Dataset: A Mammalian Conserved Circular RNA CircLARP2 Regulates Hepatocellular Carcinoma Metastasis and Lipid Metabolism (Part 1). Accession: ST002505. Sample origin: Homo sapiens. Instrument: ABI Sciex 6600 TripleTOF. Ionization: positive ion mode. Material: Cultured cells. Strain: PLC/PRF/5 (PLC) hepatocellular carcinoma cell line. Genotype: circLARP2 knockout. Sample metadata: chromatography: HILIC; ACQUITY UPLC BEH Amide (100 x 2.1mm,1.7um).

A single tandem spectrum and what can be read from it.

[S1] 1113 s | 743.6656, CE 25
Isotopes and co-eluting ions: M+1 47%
**s (over 30%)** 743.6694 [precursor]
**m (5 to 30%)** 375.3225 [C23H44NaO2+]
**w (up to 5%)** 81.0703 [C6H9+], 83.0859 [C6H11+], 95.0858 [C7H11+], 97.1014 [C7H13+], 109.1012 [C8H13+], 111.1167 [C8H15+], 121.1014 [C9H13+], 123.1166 [C9H15+], 135.1168 [C10H15+], 147.1171 [C11H15+], 184.0730, 369.3509 [C27H45+]
Result: Tentatively CCCCCCCCCCCC=CCCCCCCCC(=O)OC1CCC2(C)C(=CCC3C2CCC2(C)C(C(C)CCC(CC)C(C)C)CCC32)C1 or a related isomer (C50H88O2, [M+Na]+). Another ion of the same compound would help confirm this.
